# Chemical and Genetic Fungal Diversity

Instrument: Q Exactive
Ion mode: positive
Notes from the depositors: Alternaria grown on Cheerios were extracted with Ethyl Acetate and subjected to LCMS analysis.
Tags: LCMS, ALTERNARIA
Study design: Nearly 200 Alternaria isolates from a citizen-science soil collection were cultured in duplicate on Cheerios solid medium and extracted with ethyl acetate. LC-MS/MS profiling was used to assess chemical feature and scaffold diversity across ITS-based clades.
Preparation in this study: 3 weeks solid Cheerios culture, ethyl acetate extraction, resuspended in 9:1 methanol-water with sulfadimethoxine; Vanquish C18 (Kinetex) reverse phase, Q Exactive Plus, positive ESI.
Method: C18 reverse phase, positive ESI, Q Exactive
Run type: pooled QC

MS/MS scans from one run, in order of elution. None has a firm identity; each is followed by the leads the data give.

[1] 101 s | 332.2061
(69.0698 178) [C5H9+]  (70.9400 319)  (71.0854 199) [C5H11+]  (81.0700 254) [C6H9+]  (95.0488 581) [C6H7O+]  (95.0855 231) [C7H11+]  (107.0853 263) [C8H11+]  (109.1008 939) [C8H13+]  (113.0593 920) [C6H9O2+]  (119.0858 189) [C9H11+]  (121.1008 233) [C9H13+]  (123.0441 567) [C7H7O2+]  (123.1166 246) [C9H15+]  (133.1007 191) [C10H13+ loss of C6H17NO6]  (135.1166 291) [C10H15+ loss of C6H15NO6]  (141.0540 489) [C7H9O3+ loss of C9H21NO3]  (145.1016 173) [C11H13+ loss of C5H17NO6]  (147.1165 178) [C11H15+ loss of C5H15NO6]  (149.0596 526) [C9H9O2+ loss of C7H21NO4]  (149.1324 203) [C11H17+ loss of C5H13NO6]  (159.1174 207) [C12H15+ loss of C4H15NO6]  (161.0956 184) [C11H13O+ loss of C5H17NO5]  (169.1015 168) [C13H13+ loss of C3H17NO6]  (189.1633 248) [C14H21+ loss of C2H9NO6]  (191.1796 203) [C14H23+ loss of C2H7NO6]  (211.1482 220)  (221.1161 231) [C13H17O3+ loss of C3H13NO3]  (224.1541 199)  (227.1423 172)  (231.1370 191) [C15H19O2+ loss of CH11NO4]  (257.1513 187)  (267.2116 191)  (295.2054 935)  (308.8988 513)  (313.2137 1000)  (314.2187 585)
Best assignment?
Tentative composition C16H30NO6+. (p = 0.63)

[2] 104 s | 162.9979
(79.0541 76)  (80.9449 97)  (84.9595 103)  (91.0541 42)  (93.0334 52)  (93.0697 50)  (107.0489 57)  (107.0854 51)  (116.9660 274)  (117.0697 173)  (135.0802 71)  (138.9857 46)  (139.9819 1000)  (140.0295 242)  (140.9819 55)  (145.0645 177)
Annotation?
Reads as inorganic or metal-containing ion. This scan alone may not settle the call. (p = 0.78)

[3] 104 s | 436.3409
(57.0701 102) [C4H9+]  (71.0855 179) [C5H11+]  (149.0231 1000) [C8H5O3+]  (150.0265 60)  (167.0336 170) [C8H7O4+]
What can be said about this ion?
Ion C26H46NO4+, likely [M+NH4]+ of C26H42O4; structure open. Likely class: Benzene and substituted derivatives. (p = 0.93).
Chance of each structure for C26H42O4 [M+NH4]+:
  Dinonyl phthalate, CCCCCCCCCOC(=O)c1ccccc1C(=O)OCCCCCCCCC, p=11%
  Octyl decyl phthalate, CCCCCCCCCCOC(=O)c1ccccc1C(=O)OCCCCCCCC, p=5%
  1-O-heptyl 2-O-undecyl benzene-1,2-dicarboxylate, CCCCCCCCCCCOC(=O)c1ccccc1C(=O)OCCCCCCC, p=4%
  bis(2-ethylheptyl) benzene-1,2-dicarboxylate, CCCCCC(CC)COC(=O)c1ccccc1C(=O)OCC(CC)CCCCC, p=3%
  other, p=77%

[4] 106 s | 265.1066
(57.0702 109) [C4H9+]  (67.0542 150) [C5H7+ loss of C9H10O5]  (69.0699 259) [C5H9+ loss of C9H8O5]  (71.0854 56) [C5H11+ loss of C9H6O5]  (79.0543 51) [C6H7+ loss of C8H10O5]  (81.0697 242) [C6H9+ loss of C8H8O5]  (83.0488 58) [C5H7O+ loss of C9H10O4]  (83.0854 187) [C6H11+ loss of C8H6O5]  (93.0697 121) [C7H9+ loss of C7H8O5]  (95.0853 433) [C7H11+ loss of C7H6O5]  (96.0884 96)  (97.0648 102) [C6H9O+ loss of C8H8O4]  (97.1011 191) [C7H13+ loss of C7H4O5]  (105.0700 52) [C8H9+ loss of C6H8O5]  (107.0852 126) [C8H11+ loss of C6H6O5]  (109.1011 246) [C8H13+ loss of C6H4O5]  (111.1166 52)  (121.1008 188) [C9H13+ loss of C5H4O5]  (123.1163 106)  (133.1012 51) [C10H13+ loss of C4H4O5]  (135.1167 197) [C10H15+ loss of C4H2O5]  (139.0388 413) [C7H7O3+ loss of C7H10O2]  (149.1324 106) [C11H17+ loss of C3O5]  (163.1479 105)  (168.0777 432) [C9H12O3+•]  (191.0696 158) [C11H11O3+ loss of C3H6O2]  (203.1064 414) [C13H15O2+ loss of CH2O3]  (214.8955 53)  (219.0648 150) [C12H11O4+ loss of C2H6O]  (223.0937 1000)  (224.0979 182)  (242.8891 98)  (246.2292 123)  (247.0955 188) [C14H15O4+ loss of H2O]  (247.2409 225)  (265.1058 672) [C14H17O5+ precursor]
What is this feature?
Ion formula C14H17O5+; adduct and structure open. (p = 0.99)

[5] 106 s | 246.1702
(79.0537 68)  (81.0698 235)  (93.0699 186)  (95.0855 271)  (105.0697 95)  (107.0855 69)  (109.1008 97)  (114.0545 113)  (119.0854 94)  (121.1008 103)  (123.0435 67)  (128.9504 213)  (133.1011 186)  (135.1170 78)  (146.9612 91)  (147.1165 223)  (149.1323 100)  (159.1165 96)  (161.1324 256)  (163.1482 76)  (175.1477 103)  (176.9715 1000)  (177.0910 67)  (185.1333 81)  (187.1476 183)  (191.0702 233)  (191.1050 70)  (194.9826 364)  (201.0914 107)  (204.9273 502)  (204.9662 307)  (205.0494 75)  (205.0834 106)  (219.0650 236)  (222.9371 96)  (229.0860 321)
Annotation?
Tentative composition C12H24NO4+. This scan alone may not settle the call. Much of the strong signal is not assigned to this ion.

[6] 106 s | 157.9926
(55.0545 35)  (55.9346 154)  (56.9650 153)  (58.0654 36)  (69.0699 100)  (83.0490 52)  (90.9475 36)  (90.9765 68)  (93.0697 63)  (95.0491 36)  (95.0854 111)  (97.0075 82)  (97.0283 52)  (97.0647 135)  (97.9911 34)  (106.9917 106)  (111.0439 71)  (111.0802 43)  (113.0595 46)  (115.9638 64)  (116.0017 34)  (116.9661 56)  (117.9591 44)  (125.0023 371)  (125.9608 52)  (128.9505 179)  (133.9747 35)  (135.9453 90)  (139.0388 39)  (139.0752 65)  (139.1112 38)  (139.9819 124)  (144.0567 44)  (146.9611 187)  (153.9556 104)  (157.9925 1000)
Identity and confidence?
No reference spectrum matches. No confident formula. Losses from the precursor: H2O to 139.9819.

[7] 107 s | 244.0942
(60.0447 155) [C2H6NO+ loss of C10H9NaO2]  (69.0335 108) [C4H5O+ loss of C8H10NNaO2]  (69.0699 141) [C5H9+ loss of C7H6NNaO3]  (70.0029 417)  (70.0071 167)  (70.0652 391) [C4H8N+ loss of C8H7NaO3]  (74.0964 143) [C4H12N+ loss of C8H3NaO3]  (81.0700 140) [C6H9+ loss of C6H6NNaO3]  (84.9598 439)  (85.0648 116) [C5H9O+ loss of C7H6NNaO2]  (90.9767 458)  (95.0854 212) [C7H11+ loss of C5H4NNaO3]  (107.0856 153) [C8H11+ loss of C4H4NNaO3]  (109.1011 219) [C8H13+ loss of C4H2NNaO3]  (113.0594 198) [C6H9O2+ loss of C6H6NNaO]  (119.0852 144) [C9H11+ loss of C3H4NNaO3]  (121.1013 136) [C9H13+ loss of C3H2NNaO3]  (123.0801 135) [C8H11O+ loss of C4H4NNaO2]  (123.1165 134) [C9H15+ loss of C3NNaO3]  (130.0864 125) [C6H12NO2+ loss of C6H3NaO]  (133.1011 334) [C10H13+ loss of C2H2NNaO3]  (143.9967 166)  (147.1163 145) [C11H15+ loss of CNNaO3]  (150.1280 122)  (161.1322 125)  (162.0071 1000)  (165.0902 134) [C10H13O2+ loss of C2H2NNaO]  (180.0175 168)  (199.0753 144)  (203.0346 123)  (203.1063 109)  (213.0546 170)  (217.0853 340)  (225.9958 186)  (227.0698 208)  (244.0951 387) [C12H15NNaO3+ precursor]
Which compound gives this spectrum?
Tentative composition C12H15NNaO3+. This ion alone may not settle the call. (p = 0.88)

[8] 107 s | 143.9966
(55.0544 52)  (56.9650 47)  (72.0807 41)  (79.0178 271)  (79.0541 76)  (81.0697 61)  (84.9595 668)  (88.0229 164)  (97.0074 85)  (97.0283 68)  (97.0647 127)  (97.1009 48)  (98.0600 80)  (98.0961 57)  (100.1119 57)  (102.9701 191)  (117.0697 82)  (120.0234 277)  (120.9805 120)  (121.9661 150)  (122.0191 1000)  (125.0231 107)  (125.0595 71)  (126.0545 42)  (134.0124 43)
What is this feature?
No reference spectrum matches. No confident formula. By mass alone: 97.0283 C5H5O2+, 79.0178 C5H3O+.

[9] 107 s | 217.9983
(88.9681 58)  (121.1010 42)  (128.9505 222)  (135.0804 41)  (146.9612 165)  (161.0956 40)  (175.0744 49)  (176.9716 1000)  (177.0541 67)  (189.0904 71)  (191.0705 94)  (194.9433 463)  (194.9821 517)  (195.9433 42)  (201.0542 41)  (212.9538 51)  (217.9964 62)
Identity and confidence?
Likely iron adduct ion: FeC5H10N2O4+. (p = 0.85)

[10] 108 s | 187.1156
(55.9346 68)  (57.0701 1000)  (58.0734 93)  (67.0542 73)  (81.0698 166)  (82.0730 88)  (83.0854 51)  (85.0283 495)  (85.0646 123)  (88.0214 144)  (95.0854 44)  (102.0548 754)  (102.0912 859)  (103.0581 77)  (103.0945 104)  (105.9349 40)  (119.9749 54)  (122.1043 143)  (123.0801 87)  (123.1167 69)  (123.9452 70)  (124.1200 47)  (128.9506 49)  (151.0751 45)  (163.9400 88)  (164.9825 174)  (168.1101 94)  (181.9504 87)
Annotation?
Ion formula C9H16NO3+; adduct and structure open. What was isolated is the M+1 isotope of that ion. (p = 0.97)

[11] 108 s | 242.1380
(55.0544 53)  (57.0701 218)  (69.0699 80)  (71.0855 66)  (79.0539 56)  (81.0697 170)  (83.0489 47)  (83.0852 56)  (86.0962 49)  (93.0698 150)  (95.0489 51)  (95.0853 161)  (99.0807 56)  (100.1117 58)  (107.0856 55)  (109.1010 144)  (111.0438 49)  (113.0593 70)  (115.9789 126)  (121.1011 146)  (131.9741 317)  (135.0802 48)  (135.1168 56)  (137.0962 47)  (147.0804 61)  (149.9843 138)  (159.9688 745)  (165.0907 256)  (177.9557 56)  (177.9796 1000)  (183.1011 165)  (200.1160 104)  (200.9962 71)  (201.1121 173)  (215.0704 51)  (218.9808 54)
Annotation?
Ion C12H20NO4+, likely [M+NH4]+ of C12H16O4; structure open. Much of the strong signal is not assigned to this ion.

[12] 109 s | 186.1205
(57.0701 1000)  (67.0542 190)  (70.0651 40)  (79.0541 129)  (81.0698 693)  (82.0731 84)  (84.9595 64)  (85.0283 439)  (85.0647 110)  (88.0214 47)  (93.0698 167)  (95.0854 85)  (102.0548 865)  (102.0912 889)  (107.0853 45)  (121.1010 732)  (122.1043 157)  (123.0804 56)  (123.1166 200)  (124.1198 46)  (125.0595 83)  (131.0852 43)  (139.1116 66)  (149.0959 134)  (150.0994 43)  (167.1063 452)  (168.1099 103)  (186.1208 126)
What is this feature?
Ion C10H17O3+, likely [M+H]+ of C10H16O3; structure open. What was isolated is the M+1 isotope of that ion. (p = 0.89)

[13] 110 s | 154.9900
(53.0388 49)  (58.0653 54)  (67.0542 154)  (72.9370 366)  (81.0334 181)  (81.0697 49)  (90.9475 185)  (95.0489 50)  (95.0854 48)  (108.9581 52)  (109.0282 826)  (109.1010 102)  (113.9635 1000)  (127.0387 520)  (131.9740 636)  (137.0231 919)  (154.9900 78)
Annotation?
Likely iron adduct ion: FeC4H7N2O+. (p = 0.93)

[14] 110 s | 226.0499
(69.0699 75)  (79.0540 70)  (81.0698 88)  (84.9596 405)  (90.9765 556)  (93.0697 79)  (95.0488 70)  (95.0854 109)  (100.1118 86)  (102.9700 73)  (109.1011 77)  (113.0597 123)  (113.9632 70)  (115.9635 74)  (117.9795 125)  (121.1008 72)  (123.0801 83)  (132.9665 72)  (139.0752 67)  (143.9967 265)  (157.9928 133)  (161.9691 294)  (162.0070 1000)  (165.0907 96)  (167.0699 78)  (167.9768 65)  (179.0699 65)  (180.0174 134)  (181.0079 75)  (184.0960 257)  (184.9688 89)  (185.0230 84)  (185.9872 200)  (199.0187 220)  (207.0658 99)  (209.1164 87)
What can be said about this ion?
Likely calcium adduct ion: CaC7H12N3O3+. This scan alone may not settle the call. (p = 0.77)

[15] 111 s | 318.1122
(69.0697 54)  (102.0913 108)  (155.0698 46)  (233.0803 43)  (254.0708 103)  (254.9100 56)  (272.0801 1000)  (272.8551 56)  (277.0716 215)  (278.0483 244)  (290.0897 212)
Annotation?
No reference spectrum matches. No confident formula. By mass alone: 102.0913 C5H12NO+, 69.0697 C5H9+.

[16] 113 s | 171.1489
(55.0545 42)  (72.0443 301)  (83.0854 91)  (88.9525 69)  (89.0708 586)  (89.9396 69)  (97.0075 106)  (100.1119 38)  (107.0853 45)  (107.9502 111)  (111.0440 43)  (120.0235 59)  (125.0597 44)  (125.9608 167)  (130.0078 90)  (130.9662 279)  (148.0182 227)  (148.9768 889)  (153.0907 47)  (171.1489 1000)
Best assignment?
Tentative composition C9H19N2O+.
